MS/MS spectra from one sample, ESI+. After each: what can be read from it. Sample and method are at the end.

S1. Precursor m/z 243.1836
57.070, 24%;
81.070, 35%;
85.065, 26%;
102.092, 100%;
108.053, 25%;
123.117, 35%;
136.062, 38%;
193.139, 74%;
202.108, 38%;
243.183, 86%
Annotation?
Low-mass fragments fit 123.117 C9H15+, 102.092 C5H12NO+, 81.070 C6H9+, 57.070 C4H9+. Retention time: 3.2 min.

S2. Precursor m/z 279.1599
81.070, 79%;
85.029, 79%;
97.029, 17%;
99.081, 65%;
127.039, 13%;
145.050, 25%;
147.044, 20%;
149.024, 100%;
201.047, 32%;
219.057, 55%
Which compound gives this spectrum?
Low-mass fragments fit 127.039 C6H7O3+, 99.081 C6H11O+, 97.029 C5H5O2+, 85.029 C4H5O2+, 81.070 C6H9+. Tentative formulas, best first: C16H23O4+ (score 0.45, explains 80%). Retention time: 3.2 min.

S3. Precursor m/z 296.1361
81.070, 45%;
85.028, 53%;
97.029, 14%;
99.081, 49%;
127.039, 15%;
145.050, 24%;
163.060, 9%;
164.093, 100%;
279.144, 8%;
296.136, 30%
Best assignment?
Mass differences fit C5H8O4 to 164.093. Tentative formulas, best first: C12H18N5O4+ (score 0.78, explains 89%). The first would be C12H17N5O4 as [M+H]+. Under C12H18N5O4+: main product ions: 164.093 C7H10N5+, 145.050 C6H9O4+, 127.039 C6H7O3+, 99.081 C6H11O+, 97.029 C5H5O2+, 85.028 C4H5O2+, 81.070 C6H9+. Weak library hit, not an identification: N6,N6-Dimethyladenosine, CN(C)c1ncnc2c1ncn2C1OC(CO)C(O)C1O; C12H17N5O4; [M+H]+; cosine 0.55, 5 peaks. Retention time: 3.3 min.

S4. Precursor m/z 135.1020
53.939, 4%;
55.935, 12%;
59.049, 32% <C3H7O+ loss of C3H8O2>;
65.091, 3%;
73.065, 100% <C4H9O+ (*CCOCC)>;
79.054, 6%;
89.060, 9% <C4H9O2+ loss of C2H6O>;
91.054, 10%;
107.086, 6%
Annotation?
[M+H]+ of C6H14O3, probably 2-(2-Ethoxyethoxy)ethanol, CCOCCOCCO. Class: Organooxygen compounds. (p = 0.78). Retention time: 3.3 min.
Possible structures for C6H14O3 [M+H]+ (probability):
  0.78 2-(2-Ethoxyethoxy)ethanol, CCOCCOCCO
  0.22 not listed

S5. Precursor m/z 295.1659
84.045, 36% <C4H6NO+>;
86.097, 100% <C5H12N+>;
102.055, 7% <C4H8NO2+ loss of C11H15NO2>;
120.081, 54% <C8H10N+ loss of C7H13NO4>;
136.076, 13% <C8H10NO+ loss of C7H13NO3>;
166.086, 26% <C9H12NO2+ loss of C6H11NO2>;
182.081, 11% <C9H12NO3+ loss of C6H11NO>;
231.113, 17% <C13H15N2O2+ loss of C2H8O2>;
277.118, 24%;
295.165, 9% <precursor>
Best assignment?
[M+H]+ of C15H22N2O4; a weak lead is H-Leu-Tyr-OH, CC(C)CC(N)C(=O)NC(Cc1ccc(O)cc1)C(=O)O or something close to it. (p = 0.55). Retention time: 3.3 min.
Possible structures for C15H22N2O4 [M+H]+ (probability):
  0.55 H-Leu-Tyr-OH, CC(C)CC(N)C(=O)NC(Cc1ccc(O)cc1)C(=O)O
  0.11 Ile-Tyr, CCC(C)C(N)C(=O)NC(Cc1ccc(O)cc1)C(=O)O
  0.34 not listed

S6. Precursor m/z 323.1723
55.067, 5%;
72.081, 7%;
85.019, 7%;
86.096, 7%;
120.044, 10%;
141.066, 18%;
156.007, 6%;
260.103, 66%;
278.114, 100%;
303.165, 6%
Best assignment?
Mass differences fit C2H7N to 278.114. Tentative formulas, best first: C15H23N4O4+ (score 0.63, explains 69%). The first would be C15H22N4O4 as [M+H]+. Under C15H23N4O4+: fragments: 278.114 C13H16N3O4+, 260.103 C13H14N3O3+, 141.066 C6H9N2O2+, 120.044 C7H6NO+, 86.096 C5H12N+, 72.081 C4H10N+. Retention time: 3.4 min.

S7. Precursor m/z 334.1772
74.060, 29% <C3H8NO+>;
86.097, 79% <C5H12N+>;
107.049, 45% <C7H7O+>;
130.065, 40% <C9H8N+>;
130.086, 38% <C6H12NO2+>;
157.076, 20% <C10H9N2+ loss of C7H15NO4>;
158.060, 40% <C10H8NO+ loss of C7H16N2O3>;
175.087, 67% <C10H11N2O+ loss of C7H13NO3>;
203.103, 21% <C8H15N2O4+ loss of C9H9N>;
221.093, 100% <C11H13N2O3+ loss of C6H11NO>
Annotation?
Likely formula C17H23N3O4 ([M+H]+, ion C17H24N3O4+). (p = 0.77). Retention time: 3.4 min.
Possible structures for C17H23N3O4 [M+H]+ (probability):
  0.14 CC(C)CC(NC(=O)C(N)CC1C(=O)Nc2ccccc21)C(=O)O
  0.07 CC(C)CC(N)C(=O)NC(CC1C(=O)Nc2ccccc21)C(=O)O (in silico)
  0.79 not listed

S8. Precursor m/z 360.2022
62.060, 5% <C2H8NO+>;
81.070, 14% <C6H9+>;
84.081, 12% <C5H10N+>;
86.096, 7% <C5H12N+>;
102.091, 100% <C5H12NO+>;
105.035, 4%;
107.050, 4% <C7H7O+>;
123.117, 16% <C9H15+>;
128.107, 4% <C7H14NO+>;
360.202, 53% <precursor>
What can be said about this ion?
Likely formula C17H29NO7 ([M+H]+, ion C17H30NO7+). (p = 0.90). Retention time: 3.4 min.
Possible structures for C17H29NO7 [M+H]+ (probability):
  0.13 CC1(C)CC(OC(=O)CC(CC(=O)O)C(=O)O)CC(C)(C)N1CCO (in silico)
  0.87 not listed

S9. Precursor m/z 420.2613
57.070, 17% <C4H9+>;
71.086, 32% <C5H11+>;
85.101, 16% <C6H13+>;
149.024, 24% <C8H5O3+>;
314.223, 12% <C19H28N3O+ loss of C2H6N2O3>;
329.234, 44% <C19H29N4O+ loss of C2H5NO3>;
331.250, 8% <C19H31N4O+ loss of C2H3NO3>;
374.255, 26% <C20H32N5O2+ loss of CH2O2>;
375.238, 20% <C20H31N4O3+ loss of CH3NO>;
420.260, 100% <precursor>
What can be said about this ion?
Ion formula probably C21H34N5O4+. (p = 0.50). Retention time: 3.4 min.

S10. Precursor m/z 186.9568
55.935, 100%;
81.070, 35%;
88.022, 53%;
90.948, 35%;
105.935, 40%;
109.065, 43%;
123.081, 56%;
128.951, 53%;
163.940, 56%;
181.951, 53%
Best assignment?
Likely inorganic or metal-containing ion. (p = 0.80). Retention time: 3.5 min.

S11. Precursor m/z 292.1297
60.045, 30% <C2H6NO+>;
130.065, 10% <C9H8N+ loss of C5H10N2O4>;
132.081, 16% <C9H10N+ loss of C5H8N2O4>;
144.081, 10% <C10H10N+ loss of C4H8N2O4>;
146.060, 50% <C9H8NO+ loss of C5H10N2O3>;
159.092, 10% <C10H11N2+ loss of C4H7NO4>;
188.071, 100% <C11H10NO2+ loss of C3H8N2O2>;
205.097, 47% <C11H13N2O2+ loss of C3H5NO2>;
246.124, 11% <C13H16N3O2+ loss of CH2O2>;
292.129, 46% <precursor>
Which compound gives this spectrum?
[M+H]+ of C14H17N3O4; probably NC(CO)C(=O)NC(Cc1c[nH]c2ccccc12)C(=O)O or a near isomer. Class: Carboxylic acids and derivatives. (p = 0.74). Retention time: 3.5 min.
Possible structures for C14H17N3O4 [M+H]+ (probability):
  0.74 NC(CO)C(=O)NC(Cc1c[nH]c2ccccc12)C(=O)O
  0.26 not listed

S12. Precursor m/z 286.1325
67.054, 12% <C5H7+>;
70.065, 38%;
71.049, 13% <C4H7O+>;
81.070, 39% <C6H9+>;
116.071, 13%;
123.117, 35% <C9H15+ loss of CH9NO6S>;
141.127, 13% <C9H17O+ loss of CH7NO5S>;
155.081, 13%;
233.085, 11% <C10H17O4S+ loss of 2 H2O + NH3>;
251.095, 100% <C10H19O5S+ loss of H2O + NH3>
What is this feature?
Ion formula probably C10H24NO6S+. (p = 0.70). Retention time: 3.5 min.

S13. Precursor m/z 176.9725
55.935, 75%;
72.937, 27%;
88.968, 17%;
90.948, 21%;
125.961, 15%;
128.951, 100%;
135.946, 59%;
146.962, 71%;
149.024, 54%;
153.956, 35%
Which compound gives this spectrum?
Likely inorganic or metal-containing ion. (p = 0.80). Retention time: 3.5 min.

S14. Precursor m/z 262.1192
85.040, 18% <C3H5N2O+ loss of C10H11NO2>;
130.066, 23% <C9H8N+ loss of C4H8N2O3>;
132.081, 47% <C9H10N+ loss of C4H6N2O3>;
144.081, 14% <C10H10N+ loss of C3H6N2O3>;
146.060, 57% <C9H8NO+ loss of C4H8N2O2>;
159.092, 13% <C10H11N2+ loss of C3H5NO3>;
188.071, 100% <C11H10NO2+ loss of C2H6N2O>;
205.098, 35% <C11H13N2O2+ loss of C2H3NO>;
216.114, 24% <C12H14N3O+ loss of CH2O2>;
262.120, 27% <precursor>
What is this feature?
[M+H]+ of C13H15N3O3; a weak lead is Glycyl-tryptophan, NCC(=O)NC(Cc1c[nH]c2ccccc12)C(=O)O or something close to it. Class: Carboxylic acids and derivatives. (p = 0.68). Retention time: 3.5 min.
Possible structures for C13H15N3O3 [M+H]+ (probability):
  0.68 Glycyl-tryptophan, NCC(=O)NC(Cc1c[nH]c2ccccc12)C(=O)O
  0.32 not listed

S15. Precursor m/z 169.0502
68.997, 2%;
81.070, 7% <C6H9+ loss of C2O4>;
109.065, 12%;
111.008, 17% <C5H3O3+ loss of C3H6O>;
123.081, 7%;
126.031, 27% <C6H6O3+•>;
141.055, 100% <C7H9O3+ loss of CO>;
169.050, 69% <precursor>
Identity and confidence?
Tentatively 2,6-Dimethoxyquinone, COC1=CC(=O)C=C(OC)C1=O (C8H8O4, [M+H]+). Class: Organooxygen compounds. (p = 0.69). Retention time: 3.5 min.
Possible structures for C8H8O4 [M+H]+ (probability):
  0.69 2,6-Dimethoxyquinone, COC1=CC(=O)C=C(OC)C1=O
  0.08 2,5-Dimethoxy-1,4-benzoquinone, COC1=CC(=O)C(OC)=CC1=O
  0.07 4,5-dimethoxycyclohexa-3,5-diene-1,2-dione, COC1=CC(=O)C(=O)C=C1OC
  0.03 3,5-dimethoxycyclohexa-3,5-diene-1,2-dione, COC1=CC(=O)C(=O)C(OC)=C1
  0.13 not listed

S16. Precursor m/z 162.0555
114.957, 5%;
115.970, 4%;
116.049, 18% <C8H6N+ loss of CH2O2>;
116.972, 11%;
117.980, 9%;
120.081, 4%;
134.060, 14% <C8H8NO+ loss of CO>;
139.982, 8%;
144.045, 19% <C9H6NO+ loss of H2O>;
162.055, 100% <precursor>
Annotation?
Likely formula C9H7NO2 ([M+H]+, ion C9H8NO2+). A better scan would help confirm this. (p = 0.92). Retention time: 3.6 min.

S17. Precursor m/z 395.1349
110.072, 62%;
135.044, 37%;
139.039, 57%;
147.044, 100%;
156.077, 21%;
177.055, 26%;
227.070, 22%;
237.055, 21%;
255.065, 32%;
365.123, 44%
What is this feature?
Mass differences fit CH2O to 365.123. Low-mass fragments fit 156.077 C6H10N3O2+, 139.039 C7H7O3+, 110.072 C5H8N3+. Possible markers: 110.072 (histidine immonium). Retention time: 3.6 min.

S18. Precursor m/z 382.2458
86.097, 34% <C5H12N+>;
110.072, 100% <C5H8N3+>;
123.044, 20% <C7H7O2+>;
165.055, 8% <C9H9O3+>;
173.129, 15% <C8H17N2O2+>;
178.135, 18% <C10H16N3+>;
201.123, 8% <C9H17N2O3+ loss of C9H15N3O>;
223.155, 30% <C11H19N4O+ loss of C7H13NO3>;
251.151, 21% <C12H19N4O2+ loss of C6H13NO2>;
382.244, 24% <precursor>
Annotation?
[M+H]+ of C18H31N5O4; a weak lead is CCC(C)C(NC(=O)C(NC(=O)C(N)Cc1cnc[nH]1)C(C)CC)C(=O)O or something close to it. (p = 0.52). Retention time: 3.6 min.
Possible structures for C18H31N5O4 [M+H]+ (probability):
  0.06 CCC(C)C(NC(=O)C(NC(=O)C(N)Cc1cnc[nH]1)C(C)CC)C(=O)O
  0.05 CC(C)CC(NC(=O)C(CC(C)C)NC(=O)C(N)Cc1cnc[nH]1)C(=O)O
  0.04 CCC(C)C(NC(=O)C(CC(C)C)NC(=O)C(N)Cc1cnc[nH]1)C(=O)O
  0.04 CCC(C)C(NC(=O)C(N)Cc1cnc[nH]1)C(=O)NC(CC(C)C)C(=O)O
  0.81 not listed

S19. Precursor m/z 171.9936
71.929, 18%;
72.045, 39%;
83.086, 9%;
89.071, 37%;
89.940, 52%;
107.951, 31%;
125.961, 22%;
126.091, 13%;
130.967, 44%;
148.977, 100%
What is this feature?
Likely inorganic or metal-containing ion. (p = 0.80). Retention time: 3.6 min.

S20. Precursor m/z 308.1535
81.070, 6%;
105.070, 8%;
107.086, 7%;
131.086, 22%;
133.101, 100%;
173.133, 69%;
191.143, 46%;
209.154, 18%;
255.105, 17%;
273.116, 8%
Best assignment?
Low-mass fragments fit 173.133 C13H17+, 133.101 C10H13+, 131.086 C10H11+, 107.086 C8H11+, 105.070 C8H9+, 81.070 C6H9+. Tentative formulas, best first: C16H23ClN3O+ (score 0.11, explains 88%). Retention time: 3.6 min.

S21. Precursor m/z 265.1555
55.055, 11% <C4H7+>;
72.081, 100% <C4H10N+ loss of C10H11NO3>;
120.081, 11% <C8H10N+ loss of C6H11NO3>;
166.086, 8% <C9H12NO2+ loss of C5H9NO>;
265.155, 5% <precursor>
Best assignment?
[M+H]+ of C14H20N2O3; probably Valylphenylalanine, CC(C)C(N)C(=O)NC(Cc1ccccc1)C(=O)O or a near isomer. Class: Carboxylic acids and derivatives. (p = 0.77). Retention time: 3.7 min.
Possible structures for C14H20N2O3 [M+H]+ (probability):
  0.77 Valylphenylalanine, CC(C)C(N)C(=O)NC(Cc1ccccc1)C(=O)O
  0.23 not listed

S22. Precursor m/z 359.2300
72.081, 70% <C4H10N+>;
83.060, 66% <C4H7N2+>;
84.045, 54% <C4H6NO+>;
86.096, 100% <C5H12N+>;
132.102, 94% <C6H14NO2+>;
138.092, 32% <C8H12NO+>;
182.129, 76% <C9H16N3O+ loss of C7H15NO4>;
183.113, 58% <C9H15N2O2+ loss of C7H16N2O3>;
200.140, 25% <C9H18N3O2+ loss of C7H13NO3>;
341.218, 53% <C16H29N4O4+ loss of H2O>
Which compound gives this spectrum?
[M+H]+ of C16H30N4O5; a weak lead is Gln-Val-Leu, CC(C)CC(NC(=O)C(NC(=O)C(N)CCC(N)=O)C(C)C)C(=O)O or something close to it. (p = 0.51). Retention time: 3.7 min.
Possible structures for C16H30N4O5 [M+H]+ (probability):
  0.33 Gln-Val-Leu, CC(C)CC(NC(=O)C(NC(=O)C(N)CCC(N)=O)C(C)C)C(=O)O
  0.12 Gln-Val-Ile, CCC(C)C(NC(=O)C(NC(=O)C(N)CCC(N)=O)C(C)C)C(=O)O
  0.55 not listed

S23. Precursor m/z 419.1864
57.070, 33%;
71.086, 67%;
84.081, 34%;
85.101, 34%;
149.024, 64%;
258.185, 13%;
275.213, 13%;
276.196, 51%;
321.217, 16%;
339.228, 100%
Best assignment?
Mass differences fit SO3 to 339.228. Low-mass fragments fit 85.101 C6H13+, 84.081 C5H10N+, 71.086 C5H11+, 57.070 C4H9+. Possible markers: 84.081 (lysine or pipecolate immonium). Tentative formulas, best first: C18H31N2O7S+ (score 0.17, explains 95%). Retention time: 3.8 min.

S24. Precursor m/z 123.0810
67.054, 10% <C5H7+ loss of C3H4O>;
79.054, 5% <C6H7+ loss of C2H4O>;
81.070, 5% <C6H9+ loss of C2H2O>;
95.049, 14% <C6H7O+ loss of C2H4>;
95.086, 8% <C7H11+ loss of CO>;
96.044, 5%;
123.081, 100% <precursor>
What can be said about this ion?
Likely formula C8H10O ([M+H]+, ion C8H11O+). (p = 0.83). Retention time: 3.8 min.

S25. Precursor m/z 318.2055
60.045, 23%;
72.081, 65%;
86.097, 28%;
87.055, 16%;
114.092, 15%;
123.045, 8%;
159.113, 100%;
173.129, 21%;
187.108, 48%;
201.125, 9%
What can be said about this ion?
Low-mass fragments fit 123.045 C7H7O2+, 114.092 C6H12NO+, 87.055 C3H7N2O+, 86.097 C5H12N+, 72.081 C4H10N+, 60.045 C2H6NO+. Possible markers: 86.097 (leucine or isoleucine immonium). Retention time: 3.8 min.

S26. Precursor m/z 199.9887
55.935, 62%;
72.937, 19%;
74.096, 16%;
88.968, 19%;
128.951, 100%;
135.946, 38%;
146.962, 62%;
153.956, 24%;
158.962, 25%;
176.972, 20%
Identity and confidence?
Likely inorganic or metal-containing ion. (p = 0.80). Retention time: 3.8 min.

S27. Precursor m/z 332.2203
56.050, 9% <C3H6N+>;
72.081, 42% <C4H10N+>;
74.060, 28% <C3H8NO+>;
86.097, 18% <C5H12N+>;
101.071, 21% <C4H9N2O+>;
116.071, 11% <C5H10NO2+>;
128.107, 17% <C7H14NO+>;
173.129, 100% <C8H17N2O2+ loss of C7H13NO3>;
201.124, 55% <C9H17N2O3+ loss of C6H13NO2>;
259.190, 8% <C14H27O4+ loss of CH3N3O>
Which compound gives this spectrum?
Likely formula C15H29N3O5 ([M+H]+, ion C15H30N3O5+). (p = 0.96). Retention time: 3.8 min.
Possible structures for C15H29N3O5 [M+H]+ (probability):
  0.20 Thr-Val-Leu, CC(C)CC(NC(=O)C(NC(=O)C(N)C(C)O)C(C)C)C(=O)O
  0.14 Thr-Val-Ile, CCC(C)C(NC(=O)C(NC(=O)C(N)C(C)O)C(C)C)C(=O)O
  0.66 not listed

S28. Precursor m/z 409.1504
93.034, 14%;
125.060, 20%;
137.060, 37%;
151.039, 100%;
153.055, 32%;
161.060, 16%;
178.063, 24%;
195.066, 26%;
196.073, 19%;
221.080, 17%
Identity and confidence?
Low-mass fragments fit 153.055 C8H9O3+, 93.034 C6H5O+. Retention time: 3.8 min.

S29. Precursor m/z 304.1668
72.081, 100% <C4H10N+>;
107.049, 23% <C7H7O+ loss of C9H15N3O2>;
144.081, 16% <C10H10N+ loss of C6H12N2O3>;
146.060, 23% <C9H8NO+ loss of C7H14N2O2>;
159.092, 32% <C10H11N2+ loss of C6H11NO3>;
188.071, 64% <C11H10NO2+ loss of C5H12N2O>;
205.098, 50% <C11H13N2O2+ loss of C5H9NO>;
286.115, 18%;
287.139, 16% <C16H19N2O3+ loss of NH3>;
304.166, 25% <precursor>
Which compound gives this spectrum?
[M+H]+ of C16H21N3O3; probably Val-trp, CC(C)C(N)C(=O)NC(Cc1c[nH]c2ccccc12)C(=O)O or a near isomer. Class: Carboxylic acids and derivatives. (p = 0.82). Retention time: 3.8 min.
Possible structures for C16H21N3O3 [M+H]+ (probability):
  0.82 Val-trp, CC(C)C(N)C(=O)NC(Cc1c[nH]c2ccccc12)C(=O)O
  0.18 not listed

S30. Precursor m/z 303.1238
72.081, 31%;
123.044, 25% <C7H7O2+ loss of C10H12O3>;
143.118, 17%;
147.044, 11% <C9H7O2+ loss of C8H12O3>;
175.039, 12% <C10H7O3+ loss of C7H12O2>;
225.091, 17% <C15H13O2+ loss of C2H6O3>;
253.087, 12% <C16H13O3+ loss of CH6O2>;
257.081, 17% <C15H13O4+ loss of C2H6O>;
267.102, 65% <C17H15O3+ loss of 2 H2O>;
285.112, 100% <C17H17O4+ loss of H2O>
Best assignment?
Ion formula probably C17H19O5+. (p = 0.65). Retention time: 3.8 min.
Possible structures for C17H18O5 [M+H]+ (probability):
  0.07 COc1ccc(C2CCC3(O)C=CC(=O)C2(C)C3=O)cc1O
  0.05 COc1cc(C=Cc2cc(O)cc(O)c2)cc(O)c1CCO
  0.03 COc1c(C)cc(C2(O)COC3=CC(=O)C=CC3C2)cc1O
  0.85 not listed

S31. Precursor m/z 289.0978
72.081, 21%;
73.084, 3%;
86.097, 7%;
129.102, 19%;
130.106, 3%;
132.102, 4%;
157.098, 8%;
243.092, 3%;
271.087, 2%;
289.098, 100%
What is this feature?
Ion formula probably C18H13N2O2+. Retention time: 3.8 min.

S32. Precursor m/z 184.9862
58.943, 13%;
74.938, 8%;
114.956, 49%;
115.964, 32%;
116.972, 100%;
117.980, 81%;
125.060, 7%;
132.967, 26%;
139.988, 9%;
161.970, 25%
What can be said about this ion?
Likely inorganic or metal-containing ion. (p = 0.80). Retention time: 3.8 min.

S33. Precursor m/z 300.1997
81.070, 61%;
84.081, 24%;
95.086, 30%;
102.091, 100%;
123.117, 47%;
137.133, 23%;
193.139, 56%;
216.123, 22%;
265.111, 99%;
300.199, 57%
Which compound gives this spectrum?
Low-mass fragments fit 137.133 C10H17+, 123.117 C9H15+, 102.091 C5H12NO+, 95.086 C7H11+, 84.081 C5H10N+, 81.070 C6H9+. Possible markers: 84.081 (lysine or pipecolate immonium). Retention time: 3.8 min.

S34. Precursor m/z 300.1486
67.054, 9% <C5H7+>;
71.049, 12% <C4H7O+>;
81.070, 48% <C6H9+>;
95.086, 32% <C7H11+>;
102.091, 32%;
123.117, 13% <C9H15+ loss of C2H11NO6S>;
137.133, 26% <C10H17+ loss of CH9NO6S>;
155.143, 14% <C10H19O+ loss of CH7NO5S>;
193.139, 25%;
265.111, 100% <C11H21O5S+ loss of H2O + NH3>
What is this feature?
Ion formula probably C11H26NO6S+. A better scan would help confirm this. (p = 0.71). Retention time: 3.9 min.

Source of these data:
Organism: Mus musculus
Instrument: Q Exactive
Study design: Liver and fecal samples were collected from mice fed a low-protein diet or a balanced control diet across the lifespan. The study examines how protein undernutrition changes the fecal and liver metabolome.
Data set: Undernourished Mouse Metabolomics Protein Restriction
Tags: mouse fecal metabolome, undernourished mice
